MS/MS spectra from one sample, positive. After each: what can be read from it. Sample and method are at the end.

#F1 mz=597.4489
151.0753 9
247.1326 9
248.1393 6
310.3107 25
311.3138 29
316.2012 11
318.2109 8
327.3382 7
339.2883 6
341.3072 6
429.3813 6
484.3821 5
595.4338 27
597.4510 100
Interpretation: The ion is C36H62NaO5+. Another ion of the same compound would help confirm this. Retention time: 7.8 min.

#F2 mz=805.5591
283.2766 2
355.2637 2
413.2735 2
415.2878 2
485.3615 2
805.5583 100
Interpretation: Tentative composition C48H78NaO8+. Another ion of the same compound would help confirm this. Retention time: 6.8 min.

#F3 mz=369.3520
81.0704 31 C6H9+
95.0857 38 C7H11+
105.0699 33 C8H9+
109.1018 48 C8H13+
121.1006 26 C9H13+
123.1179 25
133.1008 36 C10H13+
135.1171 46 C10H15+
147.1170 100 C11H15+
149.1311 32
159.1165 21 C12H15+
161.1322 87 C12H17+
175.1469 30
369.3543 31 C27H45+ precursor
Interpretation: Tentatively Cholesterol, CC(C)CCCC(C)C1CCC2C3CC=C4CC(O)CCC4(C)C3CCC12C (C27H46O, [M+H-H2O]+). Likely class: Steroids and steroid derivatives. Retention time: 9.3 min.
Possible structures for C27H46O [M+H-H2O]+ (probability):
  Cholesterol, CC(C)CCCC(C)C1CCC2C3CC=C4CC(O)CCC4(C)C3CCC12C (0.58)
  something else (0.42)

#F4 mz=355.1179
137.0598 15 C8H9O2+
143.0492 16 C10H7O+
151.0389 100 C8H7O3+
175.0758 39 C11H11O2+
203.0702 75 C12H11O3+
204.0750 9
235.0743 14 C16H11O2+
263.0698 15 C17H11O3+ (loss of C3H8O3)
267.1028 11
269.0825 10
297.0751 8 C17H13O5+ (loss of C3H6O)
312.0993 23 C18H16O5+•
323.0919 11 C19H15O5+ (loss of CH4O)
326.1150 9
Interpretation: Likely formula C20H18O6 ([M+H]+, ion C20H19O6+). Retention time: 3.6 min.
Possible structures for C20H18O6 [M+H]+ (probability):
  Preussidone, COc1cc(C2=CC(=O)C(C)(c3ccc(O)c(OC)c3)C2=O)ccc1O (0.19)
  COc1cc(C2Oc3c(OC)cc(C=CC=O)cc3C2C=O)ccc1O (0.08)
  COc1cc(C=C(C=O)C(C=O)=Cc2ccc(O)c(OC)c2)ccc1O (0.05)
  COc1cc(-c2oc(-c3ccc(O)c(OC)c3)c(C=O)c2C)ccc1O (in silico) (0.03)
  something else (0.65)

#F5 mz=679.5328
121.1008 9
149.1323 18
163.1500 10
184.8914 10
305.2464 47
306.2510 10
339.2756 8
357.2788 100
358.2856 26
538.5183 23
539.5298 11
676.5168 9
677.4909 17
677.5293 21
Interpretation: Reads as inorganic or metal-containing ion. This scan alone may not settle the call. Retention time: 8.1 min.

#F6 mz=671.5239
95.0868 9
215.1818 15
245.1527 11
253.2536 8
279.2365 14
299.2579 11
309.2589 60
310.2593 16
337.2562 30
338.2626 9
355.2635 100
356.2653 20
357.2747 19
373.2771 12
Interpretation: Tentative composition C42H71O6+. This scan alone may not settle the call. Retention time: 8.4 min.

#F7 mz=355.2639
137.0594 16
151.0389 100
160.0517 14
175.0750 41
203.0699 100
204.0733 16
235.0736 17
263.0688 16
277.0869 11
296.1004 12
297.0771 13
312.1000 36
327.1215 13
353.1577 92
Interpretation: Tentative composition C24H35O2+. This scan alone may not settle the call. Much of the strong signal is not assigned to this ion. Retention time: 3.6 min.

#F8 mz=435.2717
111.0405 3
127.0349 4
149.1328 1
156.0730 2
215.0891 100 C8H16NaO5+
216.0923 7
217.1050 9 C8H18NaO5+
218.1044 2
379.2111 2
435.2707 42 C23H40NaO6+ precursor
Interpretation: Tentative composition C23H40NaO6+. Another ion of the same compound would help confirm this. Retention time: 4.8 min.

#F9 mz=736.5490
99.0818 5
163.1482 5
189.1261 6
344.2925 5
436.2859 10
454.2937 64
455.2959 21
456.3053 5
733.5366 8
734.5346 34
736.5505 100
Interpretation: Likely formula C44H75NO6 ([M+Na]+, ion C44H75NNaO6+). Retention time: 8.9 min.

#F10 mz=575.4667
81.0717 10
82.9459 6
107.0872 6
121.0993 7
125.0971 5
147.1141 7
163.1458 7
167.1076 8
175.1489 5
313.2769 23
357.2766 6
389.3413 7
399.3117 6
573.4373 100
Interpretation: Tentative composition C36H63O5+. This scan alone may not settle the call. Much of the strong signal is not assigned to this ion. Retention time: 7.3 min.

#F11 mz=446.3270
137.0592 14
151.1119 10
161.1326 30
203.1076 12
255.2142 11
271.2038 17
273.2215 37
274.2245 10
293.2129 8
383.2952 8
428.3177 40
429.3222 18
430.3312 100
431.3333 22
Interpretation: The ion is C27H44NO4+. This scan alone may not settle the call. Retention time: 3.1 min.

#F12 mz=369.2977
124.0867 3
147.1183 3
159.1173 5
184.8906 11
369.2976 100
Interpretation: Tentative composition C20H42NaO4+. This scan alone may not settle the call. Retention time: 6.5 min.

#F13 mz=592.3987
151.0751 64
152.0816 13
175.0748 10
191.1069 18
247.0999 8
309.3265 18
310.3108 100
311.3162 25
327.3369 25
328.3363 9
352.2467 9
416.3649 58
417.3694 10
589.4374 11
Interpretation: Losses from the precursor: C6H8O6 to 416.3649. Low-mass fragments fit 152.0816 C7H10N3O+. No formula scored well. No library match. Retention time: 7.8 min.

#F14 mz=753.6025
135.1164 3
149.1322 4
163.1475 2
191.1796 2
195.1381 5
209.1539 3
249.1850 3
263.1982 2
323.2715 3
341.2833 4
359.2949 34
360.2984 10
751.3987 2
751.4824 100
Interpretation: The ion is C48H81O6+. Much of the strong signal is not assigned to this ion. Retention time: 5.3 min.

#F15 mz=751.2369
151.0392 8 C8H7O3+
173.0185 4
177.1144 3
227.0683 15 C12H12NaO3+
228.0717 3
379.1147 66 C20H20NaO6+
380.1182 12
395.1105 100 C20H20NaO7+
396.1136 24
396.1985 3
397.1159 5
604.3041 6
749.2167 17
751.2408 19 C40H40NaO13+ precursor
Interpretation: Tentative composition C40H40NaO13+. Another ion of the same compound would help confirm this. Retention time: 3.3 min.

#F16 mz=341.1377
151.0389 56 C8H7O3+
157.0645 18 C11H9O+
189.0907 47 C12H13O2+
217.0855 39 C13H13O3+
218.0928 16 C13H14O3+•
282.0905 14
283.0943 16
297.1129 100 C18H17O4+ (loss of C2H4O)
298.1178 33
309.1121 17 C19H17O4+ (loss of CH4O)
310.1182 15
325.1061 59 C19H17O5+ (loss of CH4)
326.1133 26
341.1349 35 C20H21O5+ precursor
Interpretation: Tentatively alpha-guaiaconic acid, COc1cc(-c2oc(-c3ccc(O)c(OC)c3)c(C)c2C)ccc1O (C20H20O5, [M+H]+). Retention time: 4.1 min.
Possible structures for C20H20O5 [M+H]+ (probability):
  alpha-guaiaconic acid, COc1cc(-c2oc(-c3ccc(O)c(OC)c3)c(C)c2C)ccc1O (0.65)
  COc1ccc(-c2oc(-c3ccc(OC)c(O)c3)c(C)c2C)cc1O (0.08)
  COC=Cc1cc(OC)c2oc(-c3ccc(O)c(OC)c3)c(C)c2c1 (0.06)
  COc1cc(-c2oc(C)c(-c3ccc(O)c(OC)c3)c2C)ccc1O (0.04)
  something else (0.17)

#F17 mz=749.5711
121.0994 6
201.1635 6 C15H21+
215.1805 10
247.1680 7
306.2784 5
339.2709 9
357.2796 100 C24H37O2+
358.2816 38
466.2999 6
Interpretation: Tentative composition C48H77O6+. This scan alone may not settle the call. Retention time: 7.2 min.

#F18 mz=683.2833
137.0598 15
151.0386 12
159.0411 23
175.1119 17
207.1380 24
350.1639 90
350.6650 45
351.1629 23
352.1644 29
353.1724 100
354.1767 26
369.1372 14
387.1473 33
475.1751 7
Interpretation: Low-mass fragments fit 151.0386 C8H7O3+, 137.0598 C8H9O2+. No formula scored well. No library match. Retention time: 4.3 min.

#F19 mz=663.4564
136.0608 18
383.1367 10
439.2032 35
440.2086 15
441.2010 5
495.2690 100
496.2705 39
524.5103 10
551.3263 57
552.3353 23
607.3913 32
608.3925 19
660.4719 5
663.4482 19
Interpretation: The ion is C42H64O4P+. This scan alone may not settle the call. Retention time: 7.6 min.
